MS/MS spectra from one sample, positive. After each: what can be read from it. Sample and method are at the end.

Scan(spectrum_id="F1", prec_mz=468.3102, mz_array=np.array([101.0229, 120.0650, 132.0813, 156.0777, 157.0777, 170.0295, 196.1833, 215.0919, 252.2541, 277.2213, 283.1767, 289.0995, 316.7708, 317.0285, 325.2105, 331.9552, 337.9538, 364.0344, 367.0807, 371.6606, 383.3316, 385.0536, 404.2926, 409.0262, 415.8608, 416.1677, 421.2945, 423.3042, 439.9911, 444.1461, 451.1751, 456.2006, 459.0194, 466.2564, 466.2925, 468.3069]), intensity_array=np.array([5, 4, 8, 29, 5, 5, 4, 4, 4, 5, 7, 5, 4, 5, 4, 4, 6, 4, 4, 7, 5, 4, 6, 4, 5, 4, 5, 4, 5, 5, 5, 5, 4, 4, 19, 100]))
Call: Fragments with one fitting formula: 132.0813 C9H10N+, 120.0650 C4H10NO3+, 101.0229 C4H5O3+. No confident formula. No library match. Retention time: 3.6 min.

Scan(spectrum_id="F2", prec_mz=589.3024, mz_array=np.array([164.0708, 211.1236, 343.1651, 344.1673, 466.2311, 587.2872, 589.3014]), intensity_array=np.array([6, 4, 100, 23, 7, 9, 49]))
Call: [M+H]+ of C33H40N4O6; best candidate, uncertain: C=CC1=C(C)C(CC2=NC(=Cc3[nH]c(CC4NC(=O)C(C)=C4CC)c(C)c3CCC(=O)O)C(CCC(=O)O)=C2C)NC1=O. Estimated probability 0.62. Retention time: 3.7 min.
Ranked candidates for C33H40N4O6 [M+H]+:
- 62% C=CC1=C(C)C(CC2=NC(=Cc3[nH]c(CC4NC(=O)C(C)=C4CC)c(C)c3CCC(=O)O)C(CCC(=O)O)=C2C)NC1=O
- 38% none of these
Fragment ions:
- m/z 589.3014 C33H41N4O6+ (precursor)
- m/z 343.1651 C19H23N2O4+
- m/z 164.0708 C9H10NO2+

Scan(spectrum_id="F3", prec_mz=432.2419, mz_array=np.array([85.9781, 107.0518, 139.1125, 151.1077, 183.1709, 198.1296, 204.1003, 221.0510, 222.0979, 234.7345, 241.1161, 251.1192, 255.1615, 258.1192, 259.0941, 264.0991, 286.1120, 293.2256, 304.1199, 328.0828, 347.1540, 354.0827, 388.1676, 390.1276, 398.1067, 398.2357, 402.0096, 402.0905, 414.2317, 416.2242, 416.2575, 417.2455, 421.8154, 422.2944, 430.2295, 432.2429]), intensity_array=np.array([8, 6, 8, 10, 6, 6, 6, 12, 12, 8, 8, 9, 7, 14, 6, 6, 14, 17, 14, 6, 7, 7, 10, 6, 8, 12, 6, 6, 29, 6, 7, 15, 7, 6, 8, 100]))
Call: Best ion formula, uncertain: C21H38NO6S+. This spectrum alone may not be enough to confirm it. Retention time: 3.7 min.

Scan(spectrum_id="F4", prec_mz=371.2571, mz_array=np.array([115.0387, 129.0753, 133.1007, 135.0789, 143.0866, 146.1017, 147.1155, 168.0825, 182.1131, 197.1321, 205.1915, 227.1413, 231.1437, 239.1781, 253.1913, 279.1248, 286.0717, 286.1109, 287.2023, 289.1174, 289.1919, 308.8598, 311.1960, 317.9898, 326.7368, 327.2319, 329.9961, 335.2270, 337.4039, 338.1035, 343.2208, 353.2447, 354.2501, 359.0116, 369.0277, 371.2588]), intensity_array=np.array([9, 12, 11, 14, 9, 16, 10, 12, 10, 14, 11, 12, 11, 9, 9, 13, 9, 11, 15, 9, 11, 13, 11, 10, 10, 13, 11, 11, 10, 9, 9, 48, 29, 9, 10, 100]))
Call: Best ion formula, uncertain: C24H35O3+. A better scan would help confirm this. Some main peaks are unassigned, so the spectrum may be mixed. Retention time: 3.6 min.

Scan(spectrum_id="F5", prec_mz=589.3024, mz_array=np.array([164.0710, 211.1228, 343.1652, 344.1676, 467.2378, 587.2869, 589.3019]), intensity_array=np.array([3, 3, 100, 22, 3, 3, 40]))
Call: [M+H]+ of C33H40N4O6; best candidate, uncertain: C=CC1=C(C)C(CC2=NC(=Cc3[nH]c(CC4NC(=O)C(C)=C4CC)c(C)c3CCC(=O)O)C(CCC(=O)O)=C2C)NC1=O. Class: Tetrapyrroles and derivatives. Estimated probability 0.59. Retention time: 3.7 min.
Ranked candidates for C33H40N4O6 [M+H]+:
- 59% C=CC1=C(C)C(CC2=NC(=Cc3[nH]c(CC4NC(=O)C(C)=C4CC)c(C)c3CCC(=O)O)C(CCC(=O)O)=C2C)NC1=O
- 41% none of these
Fragment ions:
- m/z 589.3019 C33H41N4O6+ (precursor)
- m/z 343.1652 C19H23N2O4+

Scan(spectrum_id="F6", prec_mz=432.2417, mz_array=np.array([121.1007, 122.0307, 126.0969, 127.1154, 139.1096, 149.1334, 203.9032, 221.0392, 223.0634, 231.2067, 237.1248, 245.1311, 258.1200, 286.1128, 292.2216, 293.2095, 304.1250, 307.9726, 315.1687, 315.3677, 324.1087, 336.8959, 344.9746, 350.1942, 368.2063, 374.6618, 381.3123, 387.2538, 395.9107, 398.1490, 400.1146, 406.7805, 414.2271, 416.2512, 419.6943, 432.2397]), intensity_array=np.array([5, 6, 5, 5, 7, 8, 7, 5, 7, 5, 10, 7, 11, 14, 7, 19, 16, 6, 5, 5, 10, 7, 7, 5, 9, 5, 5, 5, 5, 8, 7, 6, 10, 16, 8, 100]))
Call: Fragments with one fitting formula: 121.1007 C9H13+. No confident formula. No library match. Retention time: 3.7 min.

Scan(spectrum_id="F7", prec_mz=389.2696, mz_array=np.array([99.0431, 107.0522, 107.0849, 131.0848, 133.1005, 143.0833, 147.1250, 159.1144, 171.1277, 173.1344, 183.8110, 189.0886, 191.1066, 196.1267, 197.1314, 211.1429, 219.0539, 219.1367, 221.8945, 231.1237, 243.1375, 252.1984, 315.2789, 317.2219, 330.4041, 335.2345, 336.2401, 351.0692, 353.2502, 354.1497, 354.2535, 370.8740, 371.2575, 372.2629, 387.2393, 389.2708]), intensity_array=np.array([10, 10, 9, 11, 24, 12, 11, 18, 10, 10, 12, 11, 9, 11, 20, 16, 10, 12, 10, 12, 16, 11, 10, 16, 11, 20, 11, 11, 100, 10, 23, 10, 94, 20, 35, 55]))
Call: Fragments with one fitting formula: 133.1005 C10H13+, 131.0848 C10H11+, 107.0849 C8H11+. No confident formula. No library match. Retention time: 3.6 min.

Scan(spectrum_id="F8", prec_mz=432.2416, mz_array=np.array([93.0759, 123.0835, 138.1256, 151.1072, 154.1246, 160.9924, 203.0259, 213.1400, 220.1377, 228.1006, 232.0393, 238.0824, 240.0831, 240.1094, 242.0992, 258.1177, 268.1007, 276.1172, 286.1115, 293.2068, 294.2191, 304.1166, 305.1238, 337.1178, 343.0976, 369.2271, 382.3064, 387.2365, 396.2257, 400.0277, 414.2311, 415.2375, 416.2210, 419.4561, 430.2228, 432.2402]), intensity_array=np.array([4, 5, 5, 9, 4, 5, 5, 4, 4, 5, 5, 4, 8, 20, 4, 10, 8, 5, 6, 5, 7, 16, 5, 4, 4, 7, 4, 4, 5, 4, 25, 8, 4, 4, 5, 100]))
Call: Precursor loses H2O to 414.2311. Fragments with one fitting formula: 151.1072 C5H15N2O3+. No confident formula. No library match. Retention time: 3.8 min.

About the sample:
Sample origin: Homo sapiens
Instrument: impact
Preparation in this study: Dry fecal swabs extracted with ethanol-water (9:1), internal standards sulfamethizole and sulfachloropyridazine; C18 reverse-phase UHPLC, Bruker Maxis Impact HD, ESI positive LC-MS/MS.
Sample metadata: clinical group: healthy; extract: ethanol-water (9:1); time: day 2; method: C18 reverse phase, ESI positive, Maxis Impact HD; material: feces
Title: Malawi Legume Study
Accession: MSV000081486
